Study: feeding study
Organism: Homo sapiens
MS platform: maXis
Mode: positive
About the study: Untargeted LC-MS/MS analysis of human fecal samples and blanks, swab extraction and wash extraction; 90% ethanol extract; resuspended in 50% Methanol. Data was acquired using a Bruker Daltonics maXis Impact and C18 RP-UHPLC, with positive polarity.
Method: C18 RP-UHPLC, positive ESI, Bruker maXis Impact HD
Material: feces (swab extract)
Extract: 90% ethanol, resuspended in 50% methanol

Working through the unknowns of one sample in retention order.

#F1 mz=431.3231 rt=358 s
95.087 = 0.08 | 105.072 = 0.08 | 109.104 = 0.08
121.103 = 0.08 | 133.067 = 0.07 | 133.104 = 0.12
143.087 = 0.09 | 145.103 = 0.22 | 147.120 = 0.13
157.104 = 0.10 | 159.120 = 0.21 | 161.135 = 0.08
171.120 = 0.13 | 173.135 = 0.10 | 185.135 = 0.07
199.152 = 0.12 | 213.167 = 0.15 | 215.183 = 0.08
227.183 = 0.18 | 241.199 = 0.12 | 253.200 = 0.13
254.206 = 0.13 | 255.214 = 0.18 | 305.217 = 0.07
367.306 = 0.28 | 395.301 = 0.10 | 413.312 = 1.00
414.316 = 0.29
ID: Neutral losses: H2O to 413.312, CH2O2 + H2O to 367.306. No confident formula. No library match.

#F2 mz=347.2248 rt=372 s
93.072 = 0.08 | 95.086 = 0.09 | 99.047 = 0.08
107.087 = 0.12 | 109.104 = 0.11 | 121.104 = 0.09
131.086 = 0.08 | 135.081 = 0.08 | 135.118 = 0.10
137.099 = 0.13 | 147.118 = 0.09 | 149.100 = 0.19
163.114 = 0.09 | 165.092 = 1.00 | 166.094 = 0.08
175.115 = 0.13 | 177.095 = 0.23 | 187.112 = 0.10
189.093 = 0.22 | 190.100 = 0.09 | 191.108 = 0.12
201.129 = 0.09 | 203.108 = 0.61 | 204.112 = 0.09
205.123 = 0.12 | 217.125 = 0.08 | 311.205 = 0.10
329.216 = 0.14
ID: Best ion formula, uncertain: C21H31O4+. A better scan would help confirm this.
Peaks:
205.123: C13H17O2+ (loss of C8H14O2)
203.108: C13H15O2+ (loss of C8H16O2)
201.129: C14H17O+ (loss of C7H14O3)
191.108: C12H15O2+ (loss of C9H16O2)
187.112: C13H15O+ (loss of C8H16O3)
165.092: C10H13O2+ (loss of C11H18O2)
147.118: C11H15+
135.118: C10H15+
135.081: C9H11O+
131.086: C10H11+
95.086: C7H11+

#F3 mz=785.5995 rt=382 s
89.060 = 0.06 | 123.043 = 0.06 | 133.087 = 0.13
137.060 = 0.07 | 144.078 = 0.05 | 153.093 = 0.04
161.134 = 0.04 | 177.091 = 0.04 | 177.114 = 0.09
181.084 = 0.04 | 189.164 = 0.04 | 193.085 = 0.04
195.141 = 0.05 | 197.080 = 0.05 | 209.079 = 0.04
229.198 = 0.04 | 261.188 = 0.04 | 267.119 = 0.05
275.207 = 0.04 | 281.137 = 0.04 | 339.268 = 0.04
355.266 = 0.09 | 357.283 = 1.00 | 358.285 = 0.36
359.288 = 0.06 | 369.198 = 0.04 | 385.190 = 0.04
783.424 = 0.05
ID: Best ion formula, uncertain: C48H81O8+. Some main peaks are unassigned, so the spectrum may be mixed.

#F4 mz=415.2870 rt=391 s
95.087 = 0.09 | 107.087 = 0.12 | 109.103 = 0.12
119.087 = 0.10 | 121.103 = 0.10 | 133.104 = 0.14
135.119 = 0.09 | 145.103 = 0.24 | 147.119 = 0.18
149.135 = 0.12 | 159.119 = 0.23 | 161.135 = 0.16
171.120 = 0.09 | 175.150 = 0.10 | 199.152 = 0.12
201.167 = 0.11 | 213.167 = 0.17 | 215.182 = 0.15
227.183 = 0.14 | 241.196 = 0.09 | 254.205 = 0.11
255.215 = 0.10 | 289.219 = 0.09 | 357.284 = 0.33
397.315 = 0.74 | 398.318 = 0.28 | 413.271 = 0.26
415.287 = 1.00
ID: Low-mass fragments fit 95.087 C7H11+. No confident formula. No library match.

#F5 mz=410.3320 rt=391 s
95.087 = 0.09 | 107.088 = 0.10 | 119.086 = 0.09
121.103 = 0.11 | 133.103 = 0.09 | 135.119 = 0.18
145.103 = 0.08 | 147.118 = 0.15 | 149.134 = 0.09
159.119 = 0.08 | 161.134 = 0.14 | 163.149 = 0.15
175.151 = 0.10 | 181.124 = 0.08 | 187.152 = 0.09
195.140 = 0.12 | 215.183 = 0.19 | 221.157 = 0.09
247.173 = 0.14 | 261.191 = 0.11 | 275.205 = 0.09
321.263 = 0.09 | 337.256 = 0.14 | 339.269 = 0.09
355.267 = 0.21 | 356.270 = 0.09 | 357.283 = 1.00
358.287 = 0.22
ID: Low-mass fragments fit 163.149 C12H19+, 161.134 C12H17+, 147.118 C11H15+, 119.086 C9H11+. No confident formula. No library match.

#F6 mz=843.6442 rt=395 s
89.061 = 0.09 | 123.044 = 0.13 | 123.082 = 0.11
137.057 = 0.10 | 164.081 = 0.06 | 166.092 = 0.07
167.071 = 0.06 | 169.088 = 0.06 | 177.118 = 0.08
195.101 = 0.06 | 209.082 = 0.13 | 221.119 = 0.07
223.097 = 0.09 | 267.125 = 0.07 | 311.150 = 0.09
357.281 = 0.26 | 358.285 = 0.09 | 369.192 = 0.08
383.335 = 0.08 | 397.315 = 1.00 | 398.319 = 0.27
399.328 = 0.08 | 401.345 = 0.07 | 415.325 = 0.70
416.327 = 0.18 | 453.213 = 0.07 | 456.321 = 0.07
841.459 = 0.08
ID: Low-mass fragments fit 123.082 C8H11O+, 89.061 C4H9O2+. No confident formula. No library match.

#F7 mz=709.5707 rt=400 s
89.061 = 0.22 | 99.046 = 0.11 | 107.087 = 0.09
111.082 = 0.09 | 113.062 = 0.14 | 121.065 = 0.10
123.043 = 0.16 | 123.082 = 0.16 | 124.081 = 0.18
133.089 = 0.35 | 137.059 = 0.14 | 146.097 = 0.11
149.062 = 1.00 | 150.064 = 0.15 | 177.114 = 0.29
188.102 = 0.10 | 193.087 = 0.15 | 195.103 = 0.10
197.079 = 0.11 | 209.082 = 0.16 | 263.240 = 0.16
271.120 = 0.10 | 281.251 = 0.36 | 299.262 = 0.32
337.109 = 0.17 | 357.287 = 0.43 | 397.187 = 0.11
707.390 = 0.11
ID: Low-mass fragments fit 146.097 C10H12N+, 123.082 C8H11O+, 107.087 C8H11+, 89.061 C4H9O2+. Commonly read as 89.061 (polyethylene glycol unit), though other structures fit. No confident formula. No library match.

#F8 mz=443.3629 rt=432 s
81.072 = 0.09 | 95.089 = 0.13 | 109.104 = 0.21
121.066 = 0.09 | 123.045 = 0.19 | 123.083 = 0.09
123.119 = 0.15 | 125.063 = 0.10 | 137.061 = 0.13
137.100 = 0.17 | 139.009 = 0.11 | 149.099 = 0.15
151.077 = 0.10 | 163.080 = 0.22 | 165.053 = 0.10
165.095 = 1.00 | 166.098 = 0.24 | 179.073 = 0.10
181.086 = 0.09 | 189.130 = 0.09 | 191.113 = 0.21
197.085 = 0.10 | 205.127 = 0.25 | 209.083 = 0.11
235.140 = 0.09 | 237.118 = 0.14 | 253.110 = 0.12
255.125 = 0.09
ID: Best ion formula, uncertain: C28H47N2O2+. Another ion of the same compound would help confirm this. Some main peaks are unassigned, so the spectrum may be mixed.

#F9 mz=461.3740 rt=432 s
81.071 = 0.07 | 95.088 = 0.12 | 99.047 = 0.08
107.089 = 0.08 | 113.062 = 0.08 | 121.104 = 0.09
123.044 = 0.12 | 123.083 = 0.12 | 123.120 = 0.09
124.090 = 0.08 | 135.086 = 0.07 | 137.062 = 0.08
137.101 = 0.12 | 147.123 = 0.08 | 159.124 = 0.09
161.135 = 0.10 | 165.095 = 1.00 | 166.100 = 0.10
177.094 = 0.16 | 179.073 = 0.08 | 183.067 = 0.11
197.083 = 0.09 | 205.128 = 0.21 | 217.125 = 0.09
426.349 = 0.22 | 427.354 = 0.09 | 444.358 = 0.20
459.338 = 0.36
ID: Best ion formula, uncertain: C28H49N2O3+. Some main peaks are unassigned, so the spectrum may be mixed.

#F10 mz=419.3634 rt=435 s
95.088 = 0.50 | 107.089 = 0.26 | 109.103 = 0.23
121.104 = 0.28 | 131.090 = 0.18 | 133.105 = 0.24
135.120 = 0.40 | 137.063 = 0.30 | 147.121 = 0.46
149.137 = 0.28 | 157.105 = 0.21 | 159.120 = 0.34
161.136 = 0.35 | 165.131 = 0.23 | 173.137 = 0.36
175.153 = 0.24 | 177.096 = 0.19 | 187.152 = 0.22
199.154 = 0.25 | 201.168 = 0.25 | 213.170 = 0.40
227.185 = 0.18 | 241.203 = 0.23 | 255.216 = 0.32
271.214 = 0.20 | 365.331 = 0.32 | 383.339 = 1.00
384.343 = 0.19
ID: Best ion formula, uncertain: C26H47N2O2+. Some main peaks are unassigned, so the spectrum may be mixed.

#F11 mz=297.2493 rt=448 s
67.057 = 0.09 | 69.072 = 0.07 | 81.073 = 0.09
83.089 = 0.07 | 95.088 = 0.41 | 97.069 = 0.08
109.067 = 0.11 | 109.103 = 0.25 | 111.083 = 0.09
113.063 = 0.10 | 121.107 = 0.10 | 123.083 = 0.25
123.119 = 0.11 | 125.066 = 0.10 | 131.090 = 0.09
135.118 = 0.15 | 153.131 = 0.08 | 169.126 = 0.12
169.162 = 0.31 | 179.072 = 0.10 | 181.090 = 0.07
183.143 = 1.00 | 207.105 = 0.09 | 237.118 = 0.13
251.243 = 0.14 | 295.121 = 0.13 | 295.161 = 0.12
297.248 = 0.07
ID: Neutral losses: CH2O2 to 251.243. No confident formula. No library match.

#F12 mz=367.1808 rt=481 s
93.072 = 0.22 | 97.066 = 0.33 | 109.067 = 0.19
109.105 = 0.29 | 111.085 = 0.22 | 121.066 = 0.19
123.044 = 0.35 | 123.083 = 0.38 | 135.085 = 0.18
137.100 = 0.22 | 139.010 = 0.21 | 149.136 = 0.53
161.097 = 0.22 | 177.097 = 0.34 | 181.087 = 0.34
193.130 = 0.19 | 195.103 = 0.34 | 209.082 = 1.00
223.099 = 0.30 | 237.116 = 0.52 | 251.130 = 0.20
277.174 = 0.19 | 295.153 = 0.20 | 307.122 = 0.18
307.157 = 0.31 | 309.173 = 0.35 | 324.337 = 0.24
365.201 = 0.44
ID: Low-mass fragments fit 97.066 C6H9O+. No confident formula. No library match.

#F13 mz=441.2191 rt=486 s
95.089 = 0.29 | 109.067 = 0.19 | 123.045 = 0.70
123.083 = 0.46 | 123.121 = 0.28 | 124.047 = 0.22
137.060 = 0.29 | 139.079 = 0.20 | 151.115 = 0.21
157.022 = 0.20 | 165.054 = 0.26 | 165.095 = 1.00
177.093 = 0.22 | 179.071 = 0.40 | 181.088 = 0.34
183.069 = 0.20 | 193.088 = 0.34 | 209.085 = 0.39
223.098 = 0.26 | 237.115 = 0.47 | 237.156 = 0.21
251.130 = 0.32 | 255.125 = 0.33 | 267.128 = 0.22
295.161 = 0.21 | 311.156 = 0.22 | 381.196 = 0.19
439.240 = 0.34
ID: Neutral losses: C2H4O2 to 381.196, C6H10O4 to 295.161. No confident formula. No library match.

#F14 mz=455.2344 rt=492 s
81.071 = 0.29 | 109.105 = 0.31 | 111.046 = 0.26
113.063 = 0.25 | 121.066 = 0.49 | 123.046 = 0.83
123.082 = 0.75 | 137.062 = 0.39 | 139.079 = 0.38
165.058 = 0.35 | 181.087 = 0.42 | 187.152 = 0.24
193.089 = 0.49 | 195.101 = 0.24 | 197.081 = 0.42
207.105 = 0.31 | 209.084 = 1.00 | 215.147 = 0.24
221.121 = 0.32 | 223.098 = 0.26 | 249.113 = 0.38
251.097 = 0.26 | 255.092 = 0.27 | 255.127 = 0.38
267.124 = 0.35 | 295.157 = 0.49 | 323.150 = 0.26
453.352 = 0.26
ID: Low-mass fragments fit 123.046 C7H7O2+. No confident formula. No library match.

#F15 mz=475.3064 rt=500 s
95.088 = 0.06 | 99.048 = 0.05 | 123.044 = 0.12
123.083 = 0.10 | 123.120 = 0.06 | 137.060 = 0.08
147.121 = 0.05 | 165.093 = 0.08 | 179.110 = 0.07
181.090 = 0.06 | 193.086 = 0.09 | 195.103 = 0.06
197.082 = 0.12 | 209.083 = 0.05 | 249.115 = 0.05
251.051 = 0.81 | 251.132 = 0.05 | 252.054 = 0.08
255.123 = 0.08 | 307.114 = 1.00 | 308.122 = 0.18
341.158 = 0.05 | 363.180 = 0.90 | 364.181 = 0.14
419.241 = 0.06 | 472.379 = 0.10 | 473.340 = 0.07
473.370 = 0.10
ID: Best ion formula, uncertain: C28H43O6+. The call may need more than this one scan.

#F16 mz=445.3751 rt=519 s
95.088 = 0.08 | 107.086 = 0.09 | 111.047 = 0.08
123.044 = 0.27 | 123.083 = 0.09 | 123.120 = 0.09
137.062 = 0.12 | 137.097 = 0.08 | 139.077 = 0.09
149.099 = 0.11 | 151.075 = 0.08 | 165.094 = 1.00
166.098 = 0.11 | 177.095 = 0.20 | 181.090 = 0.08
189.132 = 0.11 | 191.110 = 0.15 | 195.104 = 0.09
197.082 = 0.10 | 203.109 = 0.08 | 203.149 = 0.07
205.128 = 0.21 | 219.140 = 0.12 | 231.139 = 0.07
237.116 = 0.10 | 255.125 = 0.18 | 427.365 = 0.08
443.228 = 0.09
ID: Low-mass fragments fit 137.097 C9H13O+, 107.086 C8H11+. No confident formula. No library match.

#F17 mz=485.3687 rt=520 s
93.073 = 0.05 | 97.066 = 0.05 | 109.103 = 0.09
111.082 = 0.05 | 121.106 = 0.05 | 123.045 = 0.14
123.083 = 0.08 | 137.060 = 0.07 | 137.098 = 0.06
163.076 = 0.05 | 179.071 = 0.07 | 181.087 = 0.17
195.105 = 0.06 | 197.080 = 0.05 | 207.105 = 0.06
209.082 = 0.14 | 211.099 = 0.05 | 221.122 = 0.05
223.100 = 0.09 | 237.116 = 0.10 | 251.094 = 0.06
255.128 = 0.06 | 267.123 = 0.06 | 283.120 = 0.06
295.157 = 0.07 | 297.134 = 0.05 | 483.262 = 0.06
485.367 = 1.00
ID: Low-mass fragments fit 137.098 C9H13O+, 111.082 C7H11O+, 97.066 C6H9O+. No confident formula. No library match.

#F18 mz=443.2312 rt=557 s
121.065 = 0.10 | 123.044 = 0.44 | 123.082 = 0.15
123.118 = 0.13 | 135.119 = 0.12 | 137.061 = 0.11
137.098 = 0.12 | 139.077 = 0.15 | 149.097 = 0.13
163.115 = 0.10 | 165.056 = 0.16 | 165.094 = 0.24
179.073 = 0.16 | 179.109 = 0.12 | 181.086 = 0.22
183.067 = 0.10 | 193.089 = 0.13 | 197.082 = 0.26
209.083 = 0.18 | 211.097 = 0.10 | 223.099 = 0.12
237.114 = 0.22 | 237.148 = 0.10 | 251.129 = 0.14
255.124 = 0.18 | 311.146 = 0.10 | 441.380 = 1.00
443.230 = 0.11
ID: Low-mass fragments fit 123.118 C9H15+, 123.082 C8H11O+. No confident formula. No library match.

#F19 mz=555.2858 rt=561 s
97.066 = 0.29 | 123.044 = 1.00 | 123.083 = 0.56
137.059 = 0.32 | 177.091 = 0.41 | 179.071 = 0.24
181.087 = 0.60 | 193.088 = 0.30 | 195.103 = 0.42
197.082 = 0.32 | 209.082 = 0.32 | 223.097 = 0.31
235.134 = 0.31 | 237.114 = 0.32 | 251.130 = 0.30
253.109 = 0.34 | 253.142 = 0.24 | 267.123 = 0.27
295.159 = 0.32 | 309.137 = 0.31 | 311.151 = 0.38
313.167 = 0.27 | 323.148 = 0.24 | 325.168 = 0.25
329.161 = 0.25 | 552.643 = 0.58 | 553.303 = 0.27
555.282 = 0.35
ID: Low-mass fragments fit 97.066 C6H9O+. No confident formula. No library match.
